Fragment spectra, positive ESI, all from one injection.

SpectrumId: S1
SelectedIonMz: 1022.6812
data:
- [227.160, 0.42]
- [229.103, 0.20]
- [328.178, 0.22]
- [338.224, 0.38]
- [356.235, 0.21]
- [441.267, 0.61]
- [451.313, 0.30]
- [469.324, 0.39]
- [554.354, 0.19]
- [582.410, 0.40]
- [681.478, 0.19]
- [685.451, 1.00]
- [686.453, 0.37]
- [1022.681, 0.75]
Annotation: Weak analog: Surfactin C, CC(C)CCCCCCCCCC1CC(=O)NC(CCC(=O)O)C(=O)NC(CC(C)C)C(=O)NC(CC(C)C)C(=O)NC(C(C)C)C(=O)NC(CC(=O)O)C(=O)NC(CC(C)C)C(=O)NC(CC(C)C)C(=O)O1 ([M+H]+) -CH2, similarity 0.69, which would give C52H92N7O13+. RT 369 s.

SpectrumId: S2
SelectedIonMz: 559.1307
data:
- [194.986, 0.03]
- [224.049, 0.02]
- [225.027, 0.03, "C10H6N2NaO3+"]
- [226.025, 0.04]
- [285.001, 0.02]
- [285.995, 0.03]
- [299.052, 0.04, "C20H11OS+"]
- [301.201, 0.03]
- [311.286, 0.02]
- [357.060, 0.03]
- [369.332, 0.03]
- [557.313, 0.03]
- [557.375, 0.03]
- [559.129, 1.00, "C26H25ClN6NaO3S+ (precursor)"]
Annotation: Ion formula probably C26H25ClN6NaO3S+. A better scan would help confirm this. RT 372 s.
Structure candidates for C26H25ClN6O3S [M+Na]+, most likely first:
0.08 N#CCCN(C1CCCC1)S(=O)(=O)c1ccc(Nc2ncc3c(n2)-c2ccc(Cl)cc2NC(=O)C3)cc1
0.03 [C-]#[N+]CCN(C1CCCC1)S(=O)(=O)c1ccc(Nc2ncc3c(n2)-c2ccc(Cl)cc2NC(=O)C3)cc1
0.89 other

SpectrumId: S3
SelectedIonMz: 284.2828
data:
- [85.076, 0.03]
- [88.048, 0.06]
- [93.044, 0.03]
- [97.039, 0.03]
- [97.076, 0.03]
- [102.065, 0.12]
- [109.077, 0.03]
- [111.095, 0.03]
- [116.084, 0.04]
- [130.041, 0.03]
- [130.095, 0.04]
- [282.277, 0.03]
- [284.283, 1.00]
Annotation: Small ions: 85.076 C4H9N2+. RT 379 s.

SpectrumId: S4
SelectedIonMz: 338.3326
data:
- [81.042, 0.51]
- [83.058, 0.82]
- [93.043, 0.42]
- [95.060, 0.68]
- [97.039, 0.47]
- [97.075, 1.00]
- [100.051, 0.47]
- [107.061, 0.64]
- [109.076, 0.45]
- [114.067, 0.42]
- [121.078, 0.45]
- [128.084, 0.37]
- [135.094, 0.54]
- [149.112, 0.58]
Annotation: Small ions: 114.067 C4H8N3O+, 109.076 C6H9N2+, 107.061 C6H7N2+, 100.051 C3H6N3O+. RT 407 s.

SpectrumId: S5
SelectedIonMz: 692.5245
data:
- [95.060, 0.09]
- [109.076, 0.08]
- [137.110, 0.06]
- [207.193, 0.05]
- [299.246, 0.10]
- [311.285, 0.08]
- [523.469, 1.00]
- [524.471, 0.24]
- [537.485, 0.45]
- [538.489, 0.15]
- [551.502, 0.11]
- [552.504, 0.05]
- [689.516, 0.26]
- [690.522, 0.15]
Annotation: Ion formula probably C37H75NO8P+. RT 413 s.

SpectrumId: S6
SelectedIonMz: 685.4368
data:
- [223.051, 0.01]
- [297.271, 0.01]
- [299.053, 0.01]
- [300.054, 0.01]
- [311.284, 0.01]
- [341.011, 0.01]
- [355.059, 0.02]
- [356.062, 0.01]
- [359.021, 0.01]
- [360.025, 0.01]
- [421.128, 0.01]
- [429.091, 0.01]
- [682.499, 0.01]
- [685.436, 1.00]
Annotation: Ion formula C42H63NaO4P+; adduct and structure open. This ion alone may not settle the call. RT 414 s.

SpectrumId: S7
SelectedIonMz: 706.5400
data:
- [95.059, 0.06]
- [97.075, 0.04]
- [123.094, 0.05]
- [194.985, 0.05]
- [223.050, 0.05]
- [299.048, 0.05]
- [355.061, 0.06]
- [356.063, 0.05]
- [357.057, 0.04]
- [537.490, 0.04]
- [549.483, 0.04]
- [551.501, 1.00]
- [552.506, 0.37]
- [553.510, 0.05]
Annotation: Ion formula C38H77NO8P+; adduct and structure open. RT 414 s.

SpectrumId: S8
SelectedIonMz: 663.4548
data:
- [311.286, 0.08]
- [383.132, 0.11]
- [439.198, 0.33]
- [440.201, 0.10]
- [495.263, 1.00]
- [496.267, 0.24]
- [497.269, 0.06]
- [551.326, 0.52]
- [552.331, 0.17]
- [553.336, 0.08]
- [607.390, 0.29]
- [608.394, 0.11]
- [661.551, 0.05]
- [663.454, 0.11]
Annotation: Ion formula C42H64O4P+; adduct and structure open. A better scan would help confirm this. RT 427 s.

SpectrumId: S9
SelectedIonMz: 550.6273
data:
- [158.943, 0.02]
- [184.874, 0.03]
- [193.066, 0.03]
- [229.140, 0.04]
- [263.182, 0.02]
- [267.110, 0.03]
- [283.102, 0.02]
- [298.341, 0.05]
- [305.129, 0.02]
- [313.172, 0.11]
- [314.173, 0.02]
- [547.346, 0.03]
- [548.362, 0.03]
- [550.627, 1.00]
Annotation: Reads as inorganic or metal-containing ion. A better scan would help confirm this. RT 442 s.

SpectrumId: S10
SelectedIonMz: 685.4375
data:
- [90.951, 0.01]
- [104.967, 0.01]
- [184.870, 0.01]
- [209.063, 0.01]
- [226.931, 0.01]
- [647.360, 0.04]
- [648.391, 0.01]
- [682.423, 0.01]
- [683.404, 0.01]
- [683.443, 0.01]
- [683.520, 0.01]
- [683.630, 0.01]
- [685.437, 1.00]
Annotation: Ion formula probably C42H63NaO4P+. This ion alone may not settle the call. RT 462 s.

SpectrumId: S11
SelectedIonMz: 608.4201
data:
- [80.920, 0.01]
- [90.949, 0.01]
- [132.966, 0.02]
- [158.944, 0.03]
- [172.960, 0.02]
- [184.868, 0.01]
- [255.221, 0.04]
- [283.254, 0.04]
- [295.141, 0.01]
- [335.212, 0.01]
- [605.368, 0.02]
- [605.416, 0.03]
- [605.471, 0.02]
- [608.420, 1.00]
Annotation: Ion formula probably C31H64NO6P2+. A better scan would help confirm this. RT 475 s.

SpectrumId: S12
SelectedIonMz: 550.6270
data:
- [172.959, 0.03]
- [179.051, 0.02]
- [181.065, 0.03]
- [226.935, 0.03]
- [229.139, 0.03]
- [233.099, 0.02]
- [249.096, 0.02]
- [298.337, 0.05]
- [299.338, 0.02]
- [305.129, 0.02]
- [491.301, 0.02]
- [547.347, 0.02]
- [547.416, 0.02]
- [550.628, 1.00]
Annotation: Reads as inorganic or metal-containing ion. A better scan would help confirm this. RT 486 s.

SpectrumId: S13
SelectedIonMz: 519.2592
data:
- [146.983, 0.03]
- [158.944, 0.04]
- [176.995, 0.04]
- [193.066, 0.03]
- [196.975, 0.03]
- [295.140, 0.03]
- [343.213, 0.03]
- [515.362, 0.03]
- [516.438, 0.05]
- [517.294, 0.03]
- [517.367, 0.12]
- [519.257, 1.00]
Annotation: Ion formula probably C27H34F3N4O3+. A better scan would help confirm this. RT 494 s.

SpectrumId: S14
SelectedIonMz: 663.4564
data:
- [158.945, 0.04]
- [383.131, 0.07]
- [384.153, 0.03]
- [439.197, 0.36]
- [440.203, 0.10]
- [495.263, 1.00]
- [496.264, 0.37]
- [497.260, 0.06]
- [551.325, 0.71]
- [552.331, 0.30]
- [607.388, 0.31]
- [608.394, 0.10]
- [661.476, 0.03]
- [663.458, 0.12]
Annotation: Ion formula probably C42H64O4P+. A better scan would help confirm this. RT 504 s.

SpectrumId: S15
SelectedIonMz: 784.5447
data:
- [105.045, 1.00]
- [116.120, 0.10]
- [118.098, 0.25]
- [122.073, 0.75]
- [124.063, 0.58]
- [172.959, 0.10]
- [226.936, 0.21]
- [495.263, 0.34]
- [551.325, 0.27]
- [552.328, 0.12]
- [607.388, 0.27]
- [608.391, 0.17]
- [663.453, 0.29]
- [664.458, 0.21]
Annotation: Small ions: 118.098 C4H12N3O+, 105.045 C6H5N2+. RT 510 s.

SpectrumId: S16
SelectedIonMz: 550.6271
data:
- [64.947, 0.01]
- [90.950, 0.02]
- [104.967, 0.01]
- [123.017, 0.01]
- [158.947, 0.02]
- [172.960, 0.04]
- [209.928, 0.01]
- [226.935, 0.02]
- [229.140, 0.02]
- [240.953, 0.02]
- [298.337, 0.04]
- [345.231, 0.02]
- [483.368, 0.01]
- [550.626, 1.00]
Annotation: Reads as inorganic or metal-containing ion. A better scan would help confirm this. RT 527 s.

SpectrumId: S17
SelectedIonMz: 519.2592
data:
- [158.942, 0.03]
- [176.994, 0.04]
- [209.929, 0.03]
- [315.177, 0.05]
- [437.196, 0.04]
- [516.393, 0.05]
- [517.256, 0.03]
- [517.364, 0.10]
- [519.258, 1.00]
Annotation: Ion formula probably C27H34F3N4O3+. A better scan would help confirm this. RT 530 s.

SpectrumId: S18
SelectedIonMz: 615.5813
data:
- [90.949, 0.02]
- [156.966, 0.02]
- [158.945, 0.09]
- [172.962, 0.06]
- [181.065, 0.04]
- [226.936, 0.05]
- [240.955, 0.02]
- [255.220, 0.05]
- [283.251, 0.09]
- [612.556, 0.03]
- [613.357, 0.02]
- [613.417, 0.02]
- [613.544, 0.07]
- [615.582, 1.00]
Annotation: Ion formula probably C38H76N2NaO2+. A better scan would help confirm this. RT 533 s.

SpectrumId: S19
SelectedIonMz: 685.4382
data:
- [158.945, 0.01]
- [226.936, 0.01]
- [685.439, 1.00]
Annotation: Ion formula C42H63NaO4P+; adduct and structure open. This ion alone may not settle the call. RT 534 s.

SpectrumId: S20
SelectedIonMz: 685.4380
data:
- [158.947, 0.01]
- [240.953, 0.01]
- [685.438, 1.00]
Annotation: Ion formula probably C42H63NaO4P+. This ion alone may not settle the call. RT 536 s.

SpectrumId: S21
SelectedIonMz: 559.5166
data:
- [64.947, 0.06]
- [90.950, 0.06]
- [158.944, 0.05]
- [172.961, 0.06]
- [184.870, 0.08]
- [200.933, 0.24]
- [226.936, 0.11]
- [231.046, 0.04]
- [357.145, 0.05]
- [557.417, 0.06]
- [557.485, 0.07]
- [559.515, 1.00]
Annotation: Reads as inorganic or metal-containing ion. RT 550 s.

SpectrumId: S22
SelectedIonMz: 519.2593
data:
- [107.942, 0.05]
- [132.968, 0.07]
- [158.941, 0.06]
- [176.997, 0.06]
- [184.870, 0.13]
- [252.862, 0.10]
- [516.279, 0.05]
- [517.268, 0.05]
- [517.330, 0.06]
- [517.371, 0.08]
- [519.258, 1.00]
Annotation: Ion formula probably C27H34F3N4O3+. A better scan would help confirm this. RT 551 s.

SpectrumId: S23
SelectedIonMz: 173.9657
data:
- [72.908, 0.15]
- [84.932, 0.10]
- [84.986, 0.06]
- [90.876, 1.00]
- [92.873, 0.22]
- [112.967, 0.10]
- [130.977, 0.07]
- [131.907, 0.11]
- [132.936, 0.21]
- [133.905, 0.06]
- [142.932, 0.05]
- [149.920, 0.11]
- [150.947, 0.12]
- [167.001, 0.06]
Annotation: Reads as inorganic or metal-containing ion. RT 568 s.

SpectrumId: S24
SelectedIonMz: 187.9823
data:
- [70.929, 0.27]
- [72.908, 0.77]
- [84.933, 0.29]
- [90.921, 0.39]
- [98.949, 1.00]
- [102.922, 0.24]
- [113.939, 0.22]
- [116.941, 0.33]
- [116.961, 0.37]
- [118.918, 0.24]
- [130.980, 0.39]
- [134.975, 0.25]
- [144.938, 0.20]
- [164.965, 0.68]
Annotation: Reads as inorganic or metal-containing ion. RT 569 s.

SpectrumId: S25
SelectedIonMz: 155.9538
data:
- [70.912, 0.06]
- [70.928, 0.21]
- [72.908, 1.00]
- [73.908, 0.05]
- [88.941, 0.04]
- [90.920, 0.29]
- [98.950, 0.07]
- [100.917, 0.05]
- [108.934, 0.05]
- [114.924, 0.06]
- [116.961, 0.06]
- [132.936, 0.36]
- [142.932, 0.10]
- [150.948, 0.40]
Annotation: Reads as inorganic or metal-containing ion. RT 570 s.

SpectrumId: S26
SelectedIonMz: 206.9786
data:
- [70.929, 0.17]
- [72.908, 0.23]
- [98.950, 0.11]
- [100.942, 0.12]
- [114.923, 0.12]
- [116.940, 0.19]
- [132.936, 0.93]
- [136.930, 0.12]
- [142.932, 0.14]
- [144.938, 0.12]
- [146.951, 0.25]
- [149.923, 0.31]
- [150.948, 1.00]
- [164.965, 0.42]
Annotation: Reads as inorganic or metal-containing ion. RT 571 s.

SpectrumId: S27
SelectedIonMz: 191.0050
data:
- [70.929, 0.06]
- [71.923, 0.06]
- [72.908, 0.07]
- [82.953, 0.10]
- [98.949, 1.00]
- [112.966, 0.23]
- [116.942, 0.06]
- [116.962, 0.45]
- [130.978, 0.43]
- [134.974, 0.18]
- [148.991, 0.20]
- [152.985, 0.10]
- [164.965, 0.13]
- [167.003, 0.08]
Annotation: Reads as inorganic or metal-containing ion. RT 573 s.

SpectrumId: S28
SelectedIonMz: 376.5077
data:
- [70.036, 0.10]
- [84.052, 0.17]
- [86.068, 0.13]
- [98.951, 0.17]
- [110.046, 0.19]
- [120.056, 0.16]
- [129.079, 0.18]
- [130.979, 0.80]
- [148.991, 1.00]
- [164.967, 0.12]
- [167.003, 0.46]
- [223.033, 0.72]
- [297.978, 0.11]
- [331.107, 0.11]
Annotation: Reads as inorganic or metal-containing ion. A better scan would help confirm this. RT 576 s.

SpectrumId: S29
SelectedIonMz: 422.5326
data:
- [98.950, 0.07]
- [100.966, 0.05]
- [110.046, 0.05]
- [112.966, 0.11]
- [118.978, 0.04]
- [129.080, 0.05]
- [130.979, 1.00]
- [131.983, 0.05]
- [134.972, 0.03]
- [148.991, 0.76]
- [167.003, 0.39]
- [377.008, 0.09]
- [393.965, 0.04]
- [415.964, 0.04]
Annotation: Reads as inorganic or metal-containing ion. RT 578 s.

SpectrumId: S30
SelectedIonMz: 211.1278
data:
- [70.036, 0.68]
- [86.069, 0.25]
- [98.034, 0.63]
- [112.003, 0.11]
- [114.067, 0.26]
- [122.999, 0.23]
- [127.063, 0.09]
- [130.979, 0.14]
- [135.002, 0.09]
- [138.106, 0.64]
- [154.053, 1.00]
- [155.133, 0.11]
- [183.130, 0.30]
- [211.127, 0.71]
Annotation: Small ions: 98.034 C3H4N3O+. RT 583 s.

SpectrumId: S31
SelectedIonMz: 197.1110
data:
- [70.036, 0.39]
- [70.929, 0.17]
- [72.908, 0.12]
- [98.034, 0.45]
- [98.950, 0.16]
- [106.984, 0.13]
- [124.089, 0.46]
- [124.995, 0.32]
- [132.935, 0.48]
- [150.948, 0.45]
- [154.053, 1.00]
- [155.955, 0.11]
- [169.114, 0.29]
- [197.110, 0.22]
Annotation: Unassigned. RT 587 s.

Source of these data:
Source: Staphylococcus sp.
MS platform: impact HD
Study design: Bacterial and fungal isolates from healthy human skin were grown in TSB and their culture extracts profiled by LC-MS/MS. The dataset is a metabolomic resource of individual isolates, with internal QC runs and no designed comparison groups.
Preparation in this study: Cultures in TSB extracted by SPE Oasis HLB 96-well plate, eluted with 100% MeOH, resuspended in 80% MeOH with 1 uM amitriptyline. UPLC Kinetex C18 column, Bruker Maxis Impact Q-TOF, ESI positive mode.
Run details: medium: TSB; material: culture extract of skin isolate; setting: human skin isolate; extract: SPE HLB, 100% MeOH elution
Study: Human Skin Microbiome Isolates
Keywords: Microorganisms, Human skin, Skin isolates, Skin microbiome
